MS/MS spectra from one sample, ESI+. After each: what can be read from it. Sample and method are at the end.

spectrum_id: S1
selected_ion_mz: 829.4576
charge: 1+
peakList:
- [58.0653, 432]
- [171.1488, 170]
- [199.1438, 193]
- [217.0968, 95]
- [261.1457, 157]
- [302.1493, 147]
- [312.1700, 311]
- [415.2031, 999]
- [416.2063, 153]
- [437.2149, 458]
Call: Tentatively Tentoxin, CC(C)CC1NC(=O)C(C)N(C)C(=O)CNC(=O)C(=Cc2ccccc2)N(C)C1=O or a related isomer (C22H30N4O4, [2M+H]+). Another ion of the same compound would help confirm this. Retention 275 s.
Peak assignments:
- 58.0653 = C3H8N+
- 171.1488 = C9H19N2O+
- 199.1438 = C10H19N2O2+
- 217.0968 = C12H13N2O2+
- 261.1457 = C12H17N6O+
- 302.1493 = C16H20N3O3+
- 312.1700 = C18H22N3O2+
- 415.2031 = C15H27N8O6+

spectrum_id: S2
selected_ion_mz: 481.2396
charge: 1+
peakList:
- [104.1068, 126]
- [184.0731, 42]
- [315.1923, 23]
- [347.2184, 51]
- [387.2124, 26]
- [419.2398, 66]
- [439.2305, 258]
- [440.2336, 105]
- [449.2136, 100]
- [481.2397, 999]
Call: Ion C23H38NaO9+, likely [M+Na]+ of C23H38O9; structure open. This scan alone may not settle the call. Retention 276 s.
Peak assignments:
- 184.0731 = C9H12O4+•
- 315.1923 = C18H28NaO3+
- 347.2184 = C19H32NaO4+
- 387.2124 = C21H32NaO5+
- 419.2398 = C22H36NaO6+
- 439.2305 = C21H36NaO8+
- 449.2136 = C22H34NaO8+
- 481.2397 = precursor

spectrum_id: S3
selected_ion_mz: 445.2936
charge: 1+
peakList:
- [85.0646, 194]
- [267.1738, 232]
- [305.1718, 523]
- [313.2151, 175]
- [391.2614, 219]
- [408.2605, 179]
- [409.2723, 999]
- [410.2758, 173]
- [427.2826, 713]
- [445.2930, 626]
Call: Ion C27H41O5+, likely [M+H]+ of C27H40O5; structure open. Retention 269 s.
Peak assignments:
- 85.0646 = C5H9O+
- 267.1738 = C19H23O+
- 313.2151 = C21H29O2+
- 391.2614 = C27H35O2+
- 409.2723 = C27H37O3+
- 427.2826 = C27H39O4+
- 445.2930 = precursor

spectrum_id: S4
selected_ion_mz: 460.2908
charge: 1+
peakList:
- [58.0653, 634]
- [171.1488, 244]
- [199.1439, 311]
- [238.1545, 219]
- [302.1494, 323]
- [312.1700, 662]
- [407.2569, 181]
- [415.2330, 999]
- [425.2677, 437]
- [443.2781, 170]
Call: Neutral losses: C2H7N to 415.2330. Fragments with one fitting formula: 171.1488 C9H19N2O+, 58.0653 C3H8N+. Ranked ion formulas (unconfirmed): C24H38N5O4+ 0.14. Retention 275 s.

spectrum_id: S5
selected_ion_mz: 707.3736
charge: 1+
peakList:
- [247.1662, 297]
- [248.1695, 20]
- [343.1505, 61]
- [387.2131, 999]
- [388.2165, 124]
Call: Ranked ion formulas (unconfirmed): C39H56NaO10+ 0.33. Retention 271 s.

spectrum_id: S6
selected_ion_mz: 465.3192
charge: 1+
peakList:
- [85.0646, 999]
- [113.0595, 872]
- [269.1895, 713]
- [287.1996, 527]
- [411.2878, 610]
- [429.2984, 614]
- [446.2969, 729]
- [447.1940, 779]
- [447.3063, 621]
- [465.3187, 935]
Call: Ion C27H45O6+, likely [M+H]+ of C27H44O6; structure open. Retention 269 s.

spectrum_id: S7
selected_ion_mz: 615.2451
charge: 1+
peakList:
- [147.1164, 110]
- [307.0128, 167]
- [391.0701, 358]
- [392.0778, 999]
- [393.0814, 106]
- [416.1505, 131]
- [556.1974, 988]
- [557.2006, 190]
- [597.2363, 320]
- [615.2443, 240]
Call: Ranked ion formulas (unconfirmed): C36H34F3N2O4+ 0.88. The first would be C36H33F3N2O4 as [M+H]+. Retention 271 s.

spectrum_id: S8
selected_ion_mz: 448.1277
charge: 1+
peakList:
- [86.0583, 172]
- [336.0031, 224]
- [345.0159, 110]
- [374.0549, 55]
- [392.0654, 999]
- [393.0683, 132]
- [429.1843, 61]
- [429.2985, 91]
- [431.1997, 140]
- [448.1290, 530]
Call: Reads as metal adduct ion. Retention 270 s.

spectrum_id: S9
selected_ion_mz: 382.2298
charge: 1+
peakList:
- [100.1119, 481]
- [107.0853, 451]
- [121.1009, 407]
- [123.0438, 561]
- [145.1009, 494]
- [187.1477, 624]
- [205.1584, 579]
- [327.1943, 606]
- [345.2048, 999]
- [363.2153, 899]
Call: Ion C21H33O6+, likely [M+H]+ of C21H32O6; structure open. What was isolated is the M+1 isotope of that ion. Retention 269 s.

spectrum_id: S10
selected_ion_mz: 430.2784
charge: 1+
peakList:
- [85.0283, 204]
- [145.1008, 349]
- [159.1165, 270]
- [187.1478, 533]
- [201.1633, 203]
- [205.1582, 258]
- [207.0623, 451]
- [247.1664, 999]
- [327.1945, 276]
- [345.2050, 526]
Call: Best ion formula, uncertain: C22H40NO7+. This scan alone may not settle the call. Retention 268 s.
Peak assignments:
- 85.0283 = C4H5O2+
- 145.1008 = C11H13+
- 159.1165 = C12H15+
- 187.1478 = C14H19+
- 201.1633 = C15H21+
- 205.1582 = C14H21O+
- 327.1945 = C21H27O3+
- 345.2050 = C21H29O4+

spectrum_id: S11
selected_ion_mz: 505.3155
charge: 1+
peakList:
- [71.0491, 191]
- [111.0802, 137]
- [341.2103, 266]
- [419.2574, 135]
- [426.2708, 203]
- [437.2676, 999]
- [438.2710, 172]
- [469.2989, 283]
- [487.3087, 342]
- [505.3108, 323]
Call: Ion C29H45O7+, likely [M+H]+ of C29H44O7; structure open. Retention 277 s.
Peak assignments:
- 71.0491 = C4H7O+
- 111.0802 = C7H11O+
- 341.2103 = C22H29O3+
- 419.2574 = C28H35O3+
- 437.2676 = C28H37O4+
- 505.3108 = precursor

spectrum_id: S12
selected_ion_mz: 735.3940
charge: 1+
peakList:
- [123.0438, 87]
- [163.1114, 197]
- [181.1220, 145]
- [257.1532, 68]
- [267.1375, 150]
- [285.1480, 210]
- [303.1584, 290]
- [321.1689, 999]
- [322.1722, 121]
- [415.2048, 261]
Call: Fragments with one fitting formula: 163.1114 C11H15O+, 123.0438 C7H7O2+. Retention 274 s.

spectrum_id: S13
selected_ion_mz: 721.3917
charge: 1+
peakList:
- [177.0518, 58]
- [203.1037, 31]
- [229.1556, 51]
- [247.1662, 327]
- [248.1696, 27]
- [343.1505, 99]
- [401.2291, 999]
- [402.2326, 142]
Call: Best ion formula, uncertain: C42H57O10+. This scan alone may not settle the call. Retention 272 s.

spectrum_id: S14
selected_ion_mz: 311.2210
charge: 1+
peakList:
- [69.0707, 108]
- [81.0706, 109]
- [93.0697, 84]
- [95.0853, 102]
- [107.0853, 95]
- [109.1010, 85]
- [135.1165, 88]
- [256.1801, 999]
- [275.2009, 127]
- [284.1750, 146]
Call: Ion formula C18H31O4+; adduct and structure open. This scan alone may not settle the call. Retention 273 s.

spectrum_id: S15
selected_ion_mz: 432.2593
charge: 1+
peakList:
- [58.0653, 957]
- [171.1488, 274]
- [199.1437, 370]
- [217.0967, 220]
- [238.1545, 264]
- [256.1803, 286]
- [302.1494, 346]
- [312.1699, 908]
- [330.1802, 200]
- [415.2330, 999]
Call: Tentatively Tentoxin, CC(C)CC1NC(=O)C(C)N(C)C(=O)CNC(=O)C(=Cc2ccccc2)N(C)C1=O or a related isomer (C22H30N4O4, [M+NH4]+). Retention 273 s.
Chance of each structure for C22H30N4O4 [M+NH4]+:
- Tentoxin, CC(C)CC1NC(=O)C(C)N(C)C(=O)CNC(=O)C(=Cc2ccccc2)N(C)C1=O 0.66
- none of these 0.34
Peak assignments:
- 58.0653 = C3H8N+
- 171.1488 = C9H19N2O+
- 199.1437 = C10H19N2O2+
- 217.0967 = C12H13N2O2+
- 238.1545 = C12H20N3O2+
- 256.1803 = C16H22N3+
- 302.1494 = C16H20N3O3+
- 312.1699 = C18H22N3O2+
- 330.1802 = C18H24N3O3+
- 415.2330 = C22H31N4O4+

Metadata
Source: Alternaria
Instrument: Q Exactive
Preparation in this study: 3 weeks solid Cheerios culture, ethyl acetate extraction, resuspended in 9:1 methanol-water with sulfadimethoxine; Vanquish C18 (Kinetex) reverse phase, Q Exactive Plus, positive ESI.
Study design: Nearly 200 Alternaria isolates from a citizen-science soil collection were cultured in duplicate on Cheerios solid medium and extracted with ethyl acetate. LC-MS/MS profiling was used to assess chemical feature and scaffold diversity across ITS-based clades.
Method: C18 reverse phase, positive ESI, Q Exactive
Time: 3 weeks
Material: fungal culture extract
Extract: ethyl acetate
Study: Chemical and Genetic Fungal Diversity
Keywords: LCMS, ALTERNARIA
